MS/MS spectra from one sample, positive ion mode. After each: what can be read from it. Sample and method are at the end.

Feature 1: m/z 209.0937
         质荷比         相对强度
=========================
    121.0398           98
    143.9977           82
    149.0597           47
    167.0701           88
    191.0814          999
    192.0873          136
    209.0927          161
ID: Probably not a sample metabolite as such: calcium adduct ion, CaC7H18N2ONa+. Elutes at 0.5 min.

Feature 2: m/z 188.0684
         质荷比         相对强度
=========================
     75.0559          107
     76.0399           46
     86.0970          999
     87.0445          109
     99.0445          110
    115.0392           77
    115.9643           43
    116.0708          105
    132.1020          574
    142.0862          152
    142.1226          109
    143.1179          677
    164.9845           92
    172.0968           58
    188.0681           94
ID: The ion is C9H11NNaO2+. Another ion of the same compound would help confirm this. Some main peaks are unassigned, so the spectrum may be mixed. Elutes at 0.6 min.

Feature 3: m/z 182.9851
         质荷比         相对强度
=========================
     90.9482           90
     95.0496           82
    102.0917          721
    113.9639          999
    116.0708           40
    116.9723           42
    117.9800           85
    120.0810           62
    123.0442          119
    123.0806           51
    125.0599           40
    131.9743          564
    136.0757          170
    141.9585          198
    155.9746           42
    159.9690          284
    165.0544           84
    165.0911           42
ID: Probably not a sample metabolite as such: iron adduct ion, FeC5H7N2O2+. Elutes at 0.6 min.

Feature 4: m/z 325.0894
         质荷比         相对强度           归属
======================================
    102.0918           66
    104.1073           99
    110.0716          183
    120.0809           87
    136.0760           58
    144.1018           56
    150.0660           59
    156.0767          257
    176.1280           95
    182.0801           50
    184.0732          127  C9H12O4+•
    192.0766          999
    193.0803          232
    194.1064           72
    325.0892          874  precursor
ID: Best ion formula, uncertain: C13H18NaO8+. This scan alone may not settle the call. Elutes at 0.5 min.

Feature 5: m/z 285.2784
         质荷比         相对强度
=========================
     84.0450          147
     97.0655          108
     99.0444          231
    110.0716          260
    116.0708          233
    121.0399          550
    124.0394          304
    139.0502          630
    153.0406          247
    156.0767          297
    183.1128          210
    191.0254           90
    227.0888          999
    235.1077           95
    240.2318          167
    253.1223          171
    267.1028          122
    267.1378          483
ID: Reads as inorganic or metal-containing ion. This scan alone may not settle the call. Elutes at 0.5 min.

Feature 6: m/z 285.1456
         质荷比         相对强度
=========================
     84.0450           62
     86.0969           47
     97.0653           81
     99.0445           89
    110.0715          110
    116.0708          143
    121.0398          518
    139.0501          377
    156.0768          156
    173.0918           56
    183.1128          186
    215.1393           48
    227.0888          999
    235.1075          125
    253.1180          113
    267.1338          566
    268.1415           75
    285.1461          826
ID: By mass alone: 173.0918 C7H13N2O3+, 139.0501 C6H7N2O2+, 116.0708 C5H10NO2+, 110.0715 C5H8N3+, 99.0445 C5H7O2+, 97.0653 C6H9O+, 84.0450 C4H6NO+. Elutes at 0.6 min.

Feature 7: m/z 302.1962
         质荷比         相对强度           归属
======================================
     81.0704           61      C6H9+
     84.0813           61    C5H10N+
     86.0969          230    C5H12N+
    102.0917          966   C5H12NO+
    103.0950           56
    110.0715           59
    116.0708           91  C5H10NO2+
    123.0443           56    C7H7O2+
    123.1169          264     C9H15+
    145.0495           54    C6H9O4+
    151.0389          133    C8H7O3+
    157.1335          107
    162.0761           91  C6H12NO4+
    185.1284           49
    201.1230           59
    202.1072          263  C9H16NO4+
    243.0629           63
    302.1957          999  precursor
ID: Best ion formula, uncertain: C15H28NO5+. Elutes at 0.6 min.
Chance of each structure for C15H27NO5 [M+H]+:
  CC1(C)CC(O)CC(C)(C)N1CCOC(=O)CCC(=O)O, p=0.41
  CC1(C)CC(OC(=O)CCC(=O)O)CC(C)(C)N1CCO, p=0.08
  none of these, p=0.51

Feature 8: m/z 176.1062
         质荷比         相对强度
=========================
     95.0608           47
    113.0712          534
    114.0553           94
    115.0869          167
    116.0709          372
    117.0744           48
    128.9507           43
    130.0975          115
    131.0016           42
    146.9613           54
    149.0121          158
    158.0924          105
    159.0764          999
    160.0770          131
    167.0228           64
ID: Best ion formula, uncertain: C11H14NO+. This scan alone may not settle the call. Elutes at 0.5 min.

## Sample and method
Sample origin: Homo sapiens
Instrument: Q Exactive
Preparation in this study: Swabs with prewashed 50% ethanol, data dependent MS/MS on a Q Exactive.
Material: skin or object surface swab
Extract: 50% ethanol swab
Study: MS Group 4 Person 4.1 through 4.4
